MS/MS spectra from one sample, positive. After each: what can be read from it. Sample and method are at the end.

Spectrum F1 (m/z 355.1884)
[337.1778, 100] [C20H26NaO3+ (loss of H2O)] [355.1885, 75] [C20H28NaO4+ (precursor)]
Call: C20H28NaO4+; most likely C20H28O4 as [M+Na]+. No structure assigned. A better scan would help confirm this. Retention time: 236 s.

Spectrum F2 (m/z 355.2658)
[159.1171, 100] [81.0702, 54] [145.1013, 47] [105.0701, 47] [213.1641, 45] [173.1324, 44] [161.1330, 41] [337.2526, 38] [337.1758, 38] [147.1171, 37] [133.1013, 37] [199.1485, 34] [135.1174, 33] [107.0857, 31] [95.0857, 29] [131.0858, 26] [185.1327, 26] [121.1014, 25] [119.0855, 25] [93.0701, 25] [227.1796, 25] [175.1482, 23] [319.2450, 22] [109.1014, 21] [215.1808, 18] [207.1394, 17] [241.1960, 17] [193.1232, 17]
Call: Losses from the precursor: 2 H2O to 319.2450. Small ions: 147.1171 C11H15+, 145.1013 C11H13+, 135.1174 C10H15+, 133.1013 C10H13+, 131.0858 C10H11+, 121.1014 C9H13+, 119.0855 C9H11+, 109.1014 C8H13+, 107.0857 C8H11+, 105.0701 C8H9+, 95.0857 C7H11+, 93.0701 C7H9+, 81.0702 C6H9+. Retention time: 228 s.

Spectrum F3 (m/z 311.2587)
[279.2321, 100] [C18H31O2+ (loss of CH4O)] [95.0856, 74] [C7H11+] [81.0701, 66] [C6H9+] [109.1013, 51] [C8H13+] [169.1229, 42] [C10H17O2+ (loss of C9H18O)] [183.1384, 37] [C11H19O2+ (loss of C8H16O)] [123.1169, 31] [C9H15+ (loss of C10H20O3)] [121.1012, 25] [C9H13+ (loss of C10H22O3)] [135.1166, 24] [C10H15+ (loss of C9H20O3)] [141.1277, 22] [C9H17O+ (loss of C10H18O2)] [261.2227, 20] [167.9936, 19] [127.1120, 18] [C8H15O+ (loss of C11H20O2)] [93.0702, 16] [C7H9+] [83.0856, 12] [C6H11+] [243.2120, 12] [C18H27+ (loss of CH8O3)] [139.1119, 12] [C9H15O+ (loss of C10H20O2)] [107.0855, 11] [C8H11+] [149.1327, 11] [C11H17+ (loss of C8H18O3)] [97.1011, 11] [C7H13+] [153.1277, 11] [C10H17O+ (loss of C9H18O2)] [147.1169, 10] [C11H15+ (loss of C8H20O3)] [251.2363, 10] [137.1327, 10] [C10H17+ (loss of C9H18O3)] [99.0807, 10] [C6H11O+] [133.1014, 9] [C10H13+ (loss of C9H22O3)] [184.8888, 8] [119.0857, 8] [C9H11+ (loss of C10H24O3)]
Call: Likely the lipid FA 18:2;O methyl ester (C19H34O3, [M+H]+). Retention time: 446 s.

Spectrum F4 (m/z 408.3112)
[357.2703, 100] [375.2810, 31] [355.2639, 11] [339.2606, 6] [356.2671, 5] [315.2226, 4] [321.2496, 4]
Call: Ion formula probably C24H42NO4+. Some main peaks are unassigned, so the spectrum may be mixed. Retention time: 219 s.

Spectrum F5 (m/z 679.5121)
[679.5126, 100] [C36H67N6O6+ (precursor)] [209.1652, 34] [C12H21N2O+] [210.1492, 27] [C12H20NO2+] [100.1124, 19] [C6H14N+] [661.4952, 15] [182.1545, 8] [C11H20NO+] [435.3336, 7] [C24H43N4O3+] [336.2289, 6] [C18H30N3O3+] [86.0965, 6] [C5H12N+] [226.1920, 5] [C12H24N3O+] [326.2819, 5] [436.3174, 5] [C24H42N3O4+] [128.0709, 4] [C6H10NO2+] [309.8279, 4] [452.3590, 4] [C24H46N5O3+] [297.1670, 4] [C12H21N6O3+] [234.9715, 3] [100.1180, 3]
Call: [M+H]+ of C36H66N6O6; a weak lead is O=C1CCCCC(=O)NCCCCCCNC(=O)CCCCC(=O)NCCCCCCNC(=O)CCCCC(=O)NCCCCCCN1 or something close to it. Likely class: Lactams. Retention time: 156 s.
Candidates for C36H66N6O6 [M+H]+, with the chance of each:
  O=C1CCCCC(=O)NCCCCCCNC(=O)CCCCC(=O)NCCCCCCNC(=O)CCCCC(=O)NCCCCCCN1 (0.35)
  something else (0.65)

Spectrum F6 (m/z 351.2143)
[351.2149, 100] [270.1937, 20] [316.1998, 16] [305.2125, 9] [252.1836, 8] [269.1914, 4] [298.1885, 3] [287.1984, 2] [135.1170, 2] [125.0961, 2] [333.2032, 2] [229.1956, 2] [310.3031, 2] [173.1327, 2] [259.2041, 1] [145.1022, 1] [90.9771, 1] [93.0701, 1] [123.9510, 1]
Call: Ion formula probably C18H32NaO5+. This spectrum alone may not be enough to confirm it. Retention time: 239 s.

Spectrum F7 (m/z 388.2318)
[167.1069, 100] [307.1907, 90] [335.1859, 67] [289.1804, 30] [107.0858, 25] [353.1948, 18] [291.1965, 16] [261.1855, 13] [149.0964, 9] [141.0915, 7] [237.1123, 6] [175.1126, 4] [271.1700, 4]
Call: Losses from the precursor: H2O + NH3 to 353.1948. Small ions: 167.1069 C10H15O2+, 149.0964 C10H13O+, 141.0915 C8H13O2+, 107.0858 C8H11+. Retention time: 180 s.

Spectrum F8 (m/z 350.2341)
[269.1905, 100] [C19H25O+ (loss of CH7NO3)] [315.1962, 65] [C20H27O3+ (loss of H2O + NH3)] [251.1800, 38] [C19H23+ (loss of CH9NO4)] [297.1854, 13] [C20H25O2+ (loss of 2 H2O + NH3)] [195.1173, 8] [175.1119, 5] [C12H15O+ (loss of C8H17NO3)] [279.1754, 4] [C20H23O+ (loss of H9NO3)]
Call: [M+NH4]+ of C20H28O4; a weak lead is CC(C)(O)c1ccc2c(c1)C(O)CC1C(C)(C(=O)O)CCCC21C or something close to it. Retention time: 237 s.
Candidates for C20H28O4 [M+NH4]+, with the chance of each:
  CC(C)(O)c1ccc2c(c1)C(O)CC1C(C)(C(=O)O)CCCC21C (0.27)
  CC(CO)c1ccc2c(c1)C(O)CC1C(C)(C(=O)O)CCCC21C (0.12)
  1beta,7beta-Dihydroxydehydroabietic acid, CC(C)c1ccc2c(c1)C(O)CC1C(C)(C(=O)O)CCC(O)C21C (0.05)
  CC(C)(O)c1ccc2c(c1)CCC1C(C)(C(=O)O)CCC(O)C21C (0.03)
  CC(O)(CO)c1ccc2c(c1)CCC1C(C)(C(=O)O)CCCC21C (0.03)
  something else (0.50)

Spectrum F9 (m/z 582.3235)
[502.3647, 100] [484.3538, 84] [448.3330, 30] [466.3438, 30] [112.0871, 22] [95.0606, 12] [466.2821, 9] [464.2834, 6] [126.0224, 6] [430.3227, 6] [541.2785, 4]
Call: Small ions: 112.0871 C5H10N3+, 95.0606 C5H7N2+. Retention time: 179 s.

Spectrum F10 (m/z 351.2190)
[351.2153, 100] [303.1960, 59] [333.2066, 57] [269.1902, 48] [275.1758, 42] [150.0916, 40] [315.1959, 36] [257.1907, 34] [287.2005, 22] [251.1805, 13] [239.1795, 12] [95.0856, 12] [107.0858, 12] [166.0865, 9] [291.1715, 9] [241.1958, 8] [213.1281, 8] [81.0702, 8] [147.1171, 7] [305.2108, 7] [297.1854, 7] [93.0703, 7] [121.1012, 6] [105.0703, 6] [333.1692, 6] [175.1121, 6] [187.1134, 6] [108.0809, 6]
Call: Small ions: 150.0916 C9H12NO+, 147.1171 C11H15+, 121.1012 C9H13+, 108.0809 C7H10N+, 107.0858 C8H11+, 105.0703 C8H9+, 95.0856 C7H11+, 93.0703 C7H9+, 81.0702 C6H9+. Retention time: 191 s.

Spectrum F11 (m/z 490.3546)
[177.1639, 100] [C13H21+] [455.3163, 58] [C29H43O4+ (loss of H2O + NH3)] [473.3248, 24] [121.1015, 23] [C9H13+] [409.3115, 19] [C28H41O2+ (loss of CH7NO3)] [437.3048, 15] [C29H41O3+ (loss of 2 H2O + NH3)] [149.1329, 15] [C11H17+] [95.0856, 14] [C7H11+] [109.1012, 13] [C8H13+] [107.0857, 11] [C8H11+] [135.1170, 10] [C10H15+] [219.1385, 9] [C14H19O2+] [149.0965, 9] [C10H13O+] [119.0855, 9] [C9H11+] [159.1170, 9] [C12H15+] [203.1796, 8] [C15H23+] [173.1333, 8] [C13H17+] [187.1488, 8] [C14H19+] [279.1584, 8] [427.3211, 8] [C28H43O3+ (loss of CH5NO2)] [189.1640, 7] [C14H21+] [199.1485, 7] [C15H19+] [145.1010, 7] [C11H13+] [185.1328, 7] [C14H17+] [81.0703, 7] [C6H9+] [175.1485, 6] [C13H19+] [93.0697, 6] [C7H9+] [197.1326, 6] [C15H17+]
Call: C29H48NO5+; most likely C29H44O5 as [M+NH4]+. No structure assigned. Retention time: 287 s.

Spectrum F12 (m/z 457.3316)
[149.0964, 100] [C10H13O+] [411.3248, 48] [393.3159, 36] [C28H41O+ (loss of CH2O2 + H2O)] [439.3221, 34] [C29H43O3+ (loss of H2O)] [175.1485, 29] [C13H19+] [457.3346, 27] [C29H45O4+ (precursor)] [119.0857, 27] [C9H11+] [187.1480, 26] [C14H19+] [199.1488, 23] [C15H19+] [233.1549, 23] [C15H21O2+] [109.1019, 22] [C8H13+] [217.1602, 21] [193.1599, 21] [C13H21O+] [121.1019, 21] [C9H13+] [95.0860, 19] [C7H11+] [231.1385, 19] [C15H19O2+] [161.1333, 19] [C12H17+] [189.1643, 17] [C14H21+] [107.0862, 17] [C8H11+] [185.1337, 17] [C14H17+] [201.1653, 16] [159.1173, 16] [C12H15+] [145.1021, 16] [C11H13+] [177.1645, 16] [C13H21+] [135.1176, 15] [C10H15+] [147.1175, 15] [C11H15+] [133.1016, 15] [C10H13+] [81.0702, 13] [C6H9+]
Call: C29H45O4+; most likely C29H44O4 as [M+H]+. No structure assigned. Retention time: 353 s.
Candidates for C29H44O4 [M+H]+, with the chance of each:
  30-Norhederagenin, C=C1CCC2(C(=O)O)CCC3(C)C(=CCC4C5(C)CCC(O)C(C)(CO)C5CCC43C)C2C1 (0.11)
  CC(C)=CCCC1=C2C(CC3(C)C2CC(O)C2C4(C)CCC(O)C(C)C4CCC23C)OC1=O (0.04)
  something else (0.85)

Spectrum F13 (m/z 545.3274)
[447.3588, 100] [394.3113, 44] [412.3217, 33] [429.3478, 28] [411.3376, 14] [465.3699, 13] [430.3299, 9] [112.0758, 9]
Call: C27H49N2O7S+; most likely C27H48N2O7S as [M+H]+. No structure assigned. Retention time: 176 s.

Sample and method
Organism: Mus musculus
Instrument: Q Exactive
Preparation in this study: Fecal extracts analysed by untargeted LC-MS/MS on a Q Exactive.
Treatment: BSH inactive (BSH-)
Material: feces
Medium: normal chow diet
Data set: BSH diet mouse fecal QE
Tags: bile, bile salt hydrolase, diet, fecal
